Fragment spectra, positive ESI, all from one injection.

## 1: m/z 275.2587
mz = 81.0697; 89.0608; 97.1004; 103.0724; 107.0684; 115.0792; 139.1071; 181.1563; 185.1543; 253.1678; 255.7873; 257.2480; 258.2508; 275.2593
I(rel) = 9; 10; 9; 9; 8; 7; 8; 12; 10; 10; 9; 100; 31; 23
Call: Best ion formula, uncertain: C16H35O3+. (p = 0.57). It comes off at 7.9 min.
Assigned peaks: m/z 275.2593 C16H35O3+ (precursor) | m/z 257.2480 C16H33O2+ (H2O lost) | m/z 97.1004 C7H13+ | m/z 81.0697 C6H9+

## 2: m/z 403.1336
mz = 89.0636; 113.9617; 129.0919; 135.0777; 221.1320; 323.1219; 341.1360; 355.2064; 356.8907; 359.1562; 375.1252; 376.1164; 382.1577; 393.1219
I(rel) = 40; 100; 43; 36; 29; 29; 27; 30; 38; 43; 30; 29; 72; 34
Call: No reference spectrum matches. No confident formula. By mass alone: 129.0919 C7H13O2+. It comes off at 5.5 min.

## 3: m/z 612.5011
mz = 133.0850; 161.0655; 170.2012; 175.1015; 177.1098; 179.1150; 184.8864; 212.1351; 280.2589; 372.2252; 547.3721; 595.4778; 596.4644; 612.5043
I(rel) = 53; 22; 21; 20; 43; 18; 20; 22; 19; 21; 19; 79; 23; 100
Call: Best ion formula, uncertain: C32H70NO9+. A better scan would help confirm this. Much of the strong signal is not assigned to this ion. It comes off at 8.2 min.

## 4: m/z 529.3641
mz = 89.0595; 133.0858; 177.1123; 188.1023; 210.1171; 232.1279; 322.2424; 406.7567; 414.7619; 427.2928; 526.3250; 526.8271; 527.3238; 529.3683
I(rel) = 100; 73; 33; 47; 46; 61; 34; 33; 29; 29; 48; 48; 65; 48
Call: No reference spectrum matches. No confident formula. By mass alone: 89.0595 C4H9O2+. Often a marker: 89.0595 (polyethylene glycol unit); isomers are possible. It comes off at 8.0 min.

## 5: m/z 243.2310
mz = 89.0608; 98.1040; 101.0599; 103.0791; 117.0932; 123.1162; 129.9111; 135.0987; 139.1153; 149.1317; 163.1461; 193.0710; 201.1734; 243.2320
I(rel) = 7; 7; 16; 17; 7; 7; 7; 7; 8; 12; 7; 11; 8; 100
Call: Best ion formula, uncertain: C15H31O2+. It comes off at 7.6 min.

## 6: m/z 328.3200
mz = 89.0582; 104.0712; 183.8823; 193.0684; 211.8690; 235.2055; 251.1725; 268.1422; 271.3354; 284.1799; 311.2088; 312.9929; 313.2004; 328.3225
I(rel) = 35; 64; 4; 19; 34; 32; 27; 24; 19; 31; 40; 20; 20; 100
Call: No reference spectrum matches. No confident formula. By mass alone: 104.0712 C4H10NO2+, 89.0582 C4H9O2+. Often a marker: 89.0582 (polyethylene glycol unit); isomers are possible. It comes off at 6.3 min.

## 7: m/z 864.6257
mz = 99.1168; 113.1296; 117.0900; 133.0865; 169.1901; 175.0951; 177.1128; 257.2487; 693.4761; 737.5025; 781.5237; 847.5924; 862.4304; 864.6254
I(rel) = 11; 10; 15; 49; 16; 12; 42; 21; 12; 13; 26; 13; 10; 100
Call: Best ion formula, uncertain: C42H90NO16+. It comes off at 6.8 min.

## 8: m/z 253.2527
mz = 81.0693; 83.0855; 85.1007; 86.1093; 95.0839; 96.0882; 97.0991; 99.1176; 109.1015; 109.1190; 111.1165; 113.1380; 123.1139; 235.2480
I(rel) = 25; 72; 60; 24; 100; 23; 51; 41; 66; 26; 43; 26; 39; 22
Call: Best ion formula, uncertain: C17H33O+. It comes off at 8.2 min.

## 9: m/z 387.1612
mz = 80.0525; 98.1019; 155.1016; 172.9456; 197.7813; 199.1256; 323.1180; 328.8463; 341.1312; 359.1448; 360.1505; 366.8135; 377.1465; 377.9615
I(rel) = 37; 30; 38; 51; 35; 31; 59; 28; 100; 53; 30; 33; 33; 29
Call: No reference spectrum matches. No confident formula. Precursor loses HCN to 360.1505. It comes off at 5.5 min.

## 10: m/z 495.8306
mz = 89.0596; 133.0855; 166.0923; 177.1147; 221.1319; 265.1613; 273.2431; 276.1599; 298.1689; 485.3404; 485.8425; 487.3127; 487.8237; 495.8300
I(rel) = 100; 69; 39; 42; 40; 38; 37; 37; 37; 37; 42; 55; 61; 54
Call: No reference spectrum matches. No confident formula. By mass alone: 89.0596 C4H9O2+. Often a marker: 89.0596 (polyethylene glycol unit); isomers are possible. It comes off at 6.1 min.

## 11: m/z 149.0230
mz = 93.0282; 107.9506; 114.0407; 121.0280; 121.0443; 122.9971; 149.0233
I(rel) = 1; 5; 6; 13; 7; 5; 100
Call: Best ion formula, uncertain: C8H5O3+. May be an in-source fragment. It comes off at 4.8 min.

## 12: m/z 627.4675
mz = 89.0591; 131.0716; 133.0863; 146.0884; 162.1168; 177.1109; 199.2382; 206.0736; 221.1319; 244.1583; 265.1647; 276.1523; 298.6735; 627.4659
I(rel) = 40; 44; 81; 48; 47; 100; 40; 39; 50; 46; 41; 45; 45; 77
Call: Likely formula C32H66O11 ([M+H]+, ion C32H67O11+). It comes off at 6.9 min.

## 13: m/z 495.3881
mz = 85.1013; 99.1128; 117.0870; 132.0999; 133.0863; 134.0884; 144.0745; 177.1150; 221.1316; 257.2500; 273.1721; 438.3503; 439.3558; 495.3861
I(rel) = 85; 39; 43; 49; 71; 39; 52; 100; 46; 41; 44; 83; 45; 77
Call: The ion is C26H55O8+. A better scan would help confirm this. Much of the strong signal is not assigned to this ion. It comes off at 6.9 min.

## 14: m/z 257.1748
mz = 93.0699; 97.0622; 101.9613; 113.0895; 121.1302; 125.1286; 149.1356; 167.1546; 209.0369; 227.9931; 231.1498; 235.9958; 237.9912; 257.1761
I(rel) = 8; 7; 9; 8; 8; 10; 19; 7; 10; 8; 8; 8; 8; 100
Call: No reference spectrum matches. No confident formula. By mass alone: 167.1546 C10H19N2+, 93.0699 C7H9+. It comes off at 5.9 min.

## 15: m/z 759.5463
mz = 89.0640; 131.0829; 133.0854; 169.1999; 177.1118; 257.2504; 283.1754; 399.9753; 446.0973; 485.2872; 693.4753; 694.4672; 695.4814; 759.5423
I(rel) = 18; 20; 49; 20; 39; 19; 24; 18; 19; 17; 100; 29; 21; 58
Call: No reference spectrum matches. No confident formula. It comes off at 6.8 min.

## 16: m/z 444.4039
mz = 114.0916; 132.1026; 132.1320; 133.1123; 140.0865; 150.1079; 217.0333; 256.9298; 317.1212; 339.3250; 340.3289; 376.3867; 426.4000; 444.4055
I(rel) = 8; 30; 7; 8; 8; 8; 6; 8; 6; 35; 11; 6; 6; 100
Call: Best ion formula, uncertain: C26H54NO4+. It comes off at 7.6 min.

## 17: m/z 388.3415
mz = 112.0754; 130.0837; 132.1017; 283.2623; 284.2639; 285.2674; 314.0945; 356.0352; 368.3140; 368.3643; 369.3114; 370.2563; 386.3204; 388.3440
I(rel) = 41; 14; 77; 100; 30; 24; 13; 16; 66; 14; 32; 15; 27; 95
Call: Best ion formula, uncertain: C22H46NO4+. It comes off at 6.4 min.

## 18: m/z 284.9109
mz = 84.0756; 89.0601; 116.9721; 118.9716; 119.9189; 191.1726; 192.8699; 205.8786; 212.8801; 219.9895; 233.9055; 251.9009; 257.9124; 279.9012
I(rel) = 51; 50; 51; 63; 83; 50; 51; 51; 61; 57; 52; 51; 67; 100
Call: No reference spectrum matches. No confident formula. It comes off at 8.7 min.

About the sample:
Species named by the depositors: Homo sapiens
Mass spectrometer: maXis
Preparation in this study: Products extracted in 50:50 ethanol/water, dried, resuspended with internal standards (fluconazole, amitriptyline); UPLC C18 column, maXis Q-TOF, positive ESI, data-dependent MS/MS, m/z 80-2000.
Method: UPLC-Q-TOF maXis positive mode
Material: personal beauty product
Data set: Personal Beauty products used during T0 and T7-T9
